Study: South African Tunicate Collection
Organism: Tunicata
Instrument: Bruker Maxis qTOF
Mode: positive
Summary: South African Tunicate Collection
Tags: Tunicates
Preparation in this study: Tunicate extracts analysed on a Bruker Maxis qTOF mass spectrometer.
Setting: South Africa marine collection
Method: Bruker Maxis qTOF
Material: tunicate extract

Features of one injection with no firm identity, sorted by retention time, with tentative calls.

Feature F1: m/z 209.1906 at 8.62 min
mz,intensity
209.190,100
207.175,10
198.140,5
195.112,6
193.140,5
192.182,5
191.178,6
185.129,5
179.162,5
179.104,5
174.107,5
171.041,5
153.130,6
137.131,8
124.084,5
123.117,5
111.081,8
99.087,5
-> Ion formula probably C14H25O+.

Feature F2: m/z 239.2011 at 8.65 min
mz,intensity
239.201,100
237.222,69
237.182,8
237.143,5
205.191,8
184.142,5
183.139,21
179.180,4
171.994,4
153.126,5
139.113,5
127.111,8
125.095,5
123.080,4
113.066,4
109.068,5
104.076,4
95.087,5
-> Ion formula probably C15H27O2+.

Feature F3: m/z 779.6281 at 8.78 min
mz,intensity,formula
779.630,17,C42H88N2O8P+ precursor
777.656,10,
777.520,4,
763.261,7,
641.379,7,
557.979,6,
429.256,4,
421.323,4,
361.264,5,
359.247,5,
337.102,12,
311.249,7,
185.076,5,
184.073,100,C5H15NO4P+
168.081,14,C12H10N+
121.032,7,
-> Ion formula probably C42H88N2O8P+.

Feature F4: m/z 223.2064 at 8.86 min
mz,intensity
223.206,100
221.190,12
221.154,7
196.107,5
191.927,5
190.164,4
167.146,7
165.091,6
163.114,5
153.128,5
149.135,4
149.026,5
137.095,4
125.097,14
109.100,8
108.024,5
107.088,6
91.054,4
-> Likely formula C15H26O ([M+H]+, ion C15H27O+).

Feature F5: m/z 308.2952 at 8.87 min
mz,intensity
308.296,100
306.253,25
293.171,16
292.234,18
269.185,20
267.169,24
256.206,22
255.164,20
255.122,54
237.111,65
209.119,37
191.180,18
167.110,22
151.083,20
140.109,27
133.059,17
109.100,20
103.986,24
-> Ion formula probably C20H38NO+. This scan alone may not settle the call. Some main peaks are unassigned, so the spectrum may be mixed.

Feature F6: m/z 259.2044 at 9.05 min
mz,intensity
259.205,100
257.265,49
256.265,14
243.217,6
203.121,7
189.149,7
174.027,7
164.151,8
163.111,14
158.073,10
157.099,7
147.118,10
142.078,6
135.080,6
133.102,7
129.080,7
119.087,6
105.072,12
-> By mass alone: 147.118 C11H15+, 133.102 C10H13+. No confident formula. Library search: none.

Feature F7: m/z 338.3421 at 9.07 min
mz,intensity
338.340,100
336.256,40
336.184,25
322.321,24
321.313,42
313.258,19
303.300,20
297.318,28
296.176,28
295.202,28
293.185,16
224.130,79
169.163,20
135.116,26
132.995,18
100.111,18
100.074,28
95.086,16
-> Ion formula probably C22H44NO+.

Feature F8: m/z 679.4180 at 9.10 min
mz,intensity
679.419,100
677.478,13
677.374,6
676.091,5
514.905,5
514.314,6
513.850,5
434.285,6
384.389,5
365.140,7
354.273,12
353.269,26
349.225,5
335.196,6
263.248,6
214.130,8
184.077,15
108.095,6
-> Ion formula probably C39H60NaO8+. This scan alone may not settle the call.

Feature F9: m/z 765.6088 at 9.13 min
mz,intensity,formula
765.612,41,C41H86N2O8P+ precursor
763.581,7,
762.619,5,
726.453,6,
645.349,6,
631.376,6,
625.542,5,
577.546,4,
421.254,6,
406.180,5,
365.135,4,
338.106,5,
337.103,4,
185.072,8,
184.075,100,
168.082,7,C12H10N+
152.082,6,
104.104,4,
-> Likely formula C41H82NO8P ([M+NH4]+, ion C41H86N2O8P+).

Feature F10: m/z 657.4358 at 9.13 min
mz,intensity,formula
547.313,12,
546.309,35,
545.308,60,C31H45O8+
529.310,12,
528.305,12,
527.301,53,C31H43O7+
490.252,18,
489.247,78,C27H37O8+
471.239,16,C27H35O7+
433.186,19,C23H29O8+
415.175,22,C23H27O7+
324.188,44,
323.187,100,C18H27O5+
268.124,17,
267.123,79,C14H19O5+
219.175,20,C15H23O+
163.112,66,C11H15O+
149.061,24,C9H9O2+
-> Tentatively CC(C)(C)c1cc(CCC(=O)OCC(CO)(CO)COC(=O)CCc2cc(C(C)(C)C)c(O)c(C(C)(C)C)c2)cc(C(C)(C)C)c1O (C39H60O8, [M+H]+). Class: Benzene and substituted derivatives.
Possible structures for C39H60O8 [M+H]+ (probability): CC(C)(C)c1cc(CCC(=O)OCC(CO)(CO)COC(=O)CCc2cc(C(C)(C)C)c(O)c(C(C)(C)C)c2)cc(C(C)(C)C)c1O 0.57 | CC(C)(C)c1cc(CCC(=O)OCC(C)(COC(=O)CCc2cc(C(C)(C)C)c(O)c(C(C)(C)C)c2)C(O)O)cc(C(C)(C)C)c1O 0.04 | something else 0.39

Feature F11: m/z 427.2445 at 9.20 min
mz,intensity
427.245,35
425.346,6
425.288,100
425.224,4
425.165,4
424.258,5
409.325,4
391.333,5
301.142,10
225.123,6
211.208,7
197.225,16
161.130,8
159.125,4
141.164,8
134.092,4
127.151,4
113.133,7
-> By mass alone: 141.164 C10H21+, 113.133 C8H17+. No confident formula. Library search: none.

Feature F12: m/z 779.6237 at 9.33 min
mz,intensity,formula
779.631,27,C42H88N2O8P+ precursor
777.661,5,
777.614,4,
776.481,5,
750.538,5,
504.348,8,
500.273,5,
463.286,4,
359.263,4,
335.236,8,
335.213,6,
185.080,6,
184.074,100,C5H15NO4P+
168.080,13,
155.183,4,
147.118,6,C11H15+
146.987,5,
125.001,10,C2H6O4P+
-> Ion formula probably C42H88N2O8P+.

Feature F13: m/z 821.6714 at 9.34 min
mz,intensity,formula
821.673,33,C45H94N2O8P+ precursor
819.608,8,
818.615,5,
818.516,5,
801.459,5,
656.613,6,C40H83NO3P+
639.517,4,
573.399,5,
508.326,5,
507.279,7,
505.340,8,
504.328,17,
335.218,5,
311.115,5,
282.281,7,C18H36NO+
185.078,14,
184.074,100,C5H15NO4P+
168.078,17,C5H15NO3P+
-> Ion formula probably C45H94N2O8P+.

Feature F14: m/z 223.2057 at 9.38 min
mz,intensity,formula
223.206,100,C15H27O+ precursor
221.187,7,
178.125,7,
153.126,10,
149.021,5,
139.111,6,C9H15O+ (loss of C6H12)
136.087,7,
126.101,5,
125.096,9,C8H13O+ (loss of C7H14)
123.080,8,C8H11O+
121.100,5,C9H13+
109.102,7,C8H13+
97.065,12,C6H9O+
95.086,9,C7H11+
-> Likely formula C15H26O ([M+H]+, ion C15H27O+).
Possible structures for C15H26O [M+H]+ (probability): Valeranone, CC(C)C1CCC2(C)CCCC(=O)C2(C)C1 0.17 | 3,4,4-triethyl-2,5,5-trimethylcyclohex-2-en-1-one, CCC1=C(C)C(=O)CC(C)(C)C1(CC)CC 0.05 | something else 0.78

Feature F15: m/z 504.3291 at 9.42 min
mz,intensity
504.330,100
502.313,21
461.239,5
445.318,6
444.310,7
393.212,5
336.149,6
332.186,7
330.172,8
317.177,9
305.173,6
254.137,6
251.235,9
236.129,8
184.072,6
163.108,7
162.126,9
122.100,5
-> Losses from the precursor: C2H4O2 to 444.310. No confident formula. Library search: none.

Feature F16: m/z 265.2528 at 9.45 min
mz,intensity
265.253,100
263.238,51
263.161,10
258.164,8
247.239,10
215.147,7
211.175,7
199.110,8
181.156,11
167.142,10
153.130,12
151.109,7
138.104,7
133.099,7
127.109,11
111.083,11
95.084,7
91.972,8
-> Ion formula probably C18H33O+.

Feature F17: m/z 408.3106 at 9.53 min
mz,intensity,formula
393.359,10,
390.372,13,
389.313,10,
278.176,27,C16H24NO3+
250.173,14,
241.129,11,
240.122,33,C12H18NO4+
223.118,17,
222.113,100,C12H16NO3+
204.104,15,
194.118,20,C11H16NO2+
176.106,39,C11H14NO+
167.108,16,C10H15O2+
166.126,9,
149.093,13,
148.112,31,C10H14N+
121.101,11,C9H13+
93.069,10,C7H9+
-> Likely formula C24H41NO4 ([M+H]+, ion C24H42NO4+).

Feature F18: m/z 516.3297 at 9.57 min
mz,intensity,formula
516.331,100,C28H47NNaO6+ precursor
457.320,3,
456.313,5,
405.203,2,
404.203,6,C20H31NNaO6+
345.190,2,
344.183,8,C18H27NNaO4+
266.138,4,
249.134,2,
248.130,8,C14H18NO3+
230.122,3,
220.132,5,C11H19NNaO2+
203.124,3,
202.123,14,C13H16NO+
193.121,2,
184.073,2,C10H11NNaO+
175.114,8,
174.129,2,C12H16N+
-> Likely formula C28H47NO6 ([M+Na]+, ion C28H47NNaO6+). This scan alone may not settle the call.

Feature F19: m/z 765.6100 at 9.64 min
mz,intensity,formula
765.611,30,C41H86N2O8P+ precursor
762.599,3,
578.570,6,
577.554,3,
522.419,3,
502.307,3,
398.713,3,
333.167,3,
278.207,3,
215.077,3,
185.078,3,
184.075,100,
168.079,14,C5H15NO3P+
150.072,3,
147.117,3,
126.003,3,
125.000,3,
119.092,3,
-> A weak lead: PC 33:0, C41H82NO8P, [M+NH4]+.

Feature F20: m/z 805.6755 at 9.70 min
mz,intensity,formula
805.681,12,C45H94N2O7P+ precursor
803.583,3,
802.628,5,
802.586,3,
802.461,2,
745.475,3,
684.459,4,
628.516,3,
620.567,3,
619.573,4,
283.115,2,
235.185,3,
196.069,2,
185.076,7,
184.074,100,C5H15NO4P+
168.079,13,C5H15NO3P+
125.000,4,
76.906,3,
-> Ion formula probably C45H94N2O7P+.

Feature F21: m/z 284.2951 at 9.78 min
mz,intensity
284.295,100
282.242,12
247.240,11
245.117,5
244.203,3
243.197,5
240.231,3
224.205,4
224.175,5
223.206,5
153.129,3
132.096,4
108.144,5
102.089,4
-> Likely formula C18H37NO ([M+H]+, ion C18H38NO+).

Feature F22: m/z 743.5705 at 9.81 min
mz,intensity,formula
743.579,18,C41H80N2O7P+ precursor
741.956,8,
741.586,14,
640.417,7,
614.589,10,
600.352,7,
563.592,7,C37H75N2O+
563.533,9,
550.382,7,
428.245,8,
426.362,7,C25H48NO4+
382.303,13,
381.294,9,
308.216,8,
185.076,11,
184.074,100,C5H15NO4P+
168.083,7,
150.071,7,
-> Ion formula probably C41H80N2O7P+.

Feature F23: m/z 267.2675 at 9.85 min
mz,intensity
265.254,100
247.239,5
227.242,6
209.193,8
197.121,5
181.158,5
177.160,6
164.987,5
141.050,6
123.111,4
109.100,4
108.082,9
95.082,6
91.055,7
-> Ion formula probably C18H35O+.

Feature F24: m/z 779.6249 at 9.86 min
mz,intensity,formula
779.625,17,C42H88N2O8P+ precursor
777.636,5,
777.569,4,
776.619,6,
775.631,3,
750.534,3,
603.570,3,
597.504,3,
522.511,3,
419.305,3,
353.298,3,
347.190,3,
186.078,3,
185.077,9,
184.074,100,C5H15NO4P+
168.079,9,C5H15NO3P+
150.068,3,
125.000,9,
-> Ion formula probably C42H88N2O8P+. This scan alone may not settle the call.

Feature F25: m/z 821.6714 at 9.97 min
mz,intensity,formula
821.674,21,C45H94N2O8P+ precursor
819.607,10,
819.537,3,
818.607,13,
817.497,3,
657.624,5,
656.620,9,C40H82NO5+
638.599,4,
549.340,4,
520.249,3,
339.298,5,
300.292,4,C18H38NO2+
207.992,5,
196.073,5,C6H15NO4P+
185.076,18,
184.074,100,C5H15NO4P+
125.000,5,C2H6O4P+
91.059,3,
-> Likely formula C45H90NO8P ([M+NH4]+, ion C45H94N2O8P+).
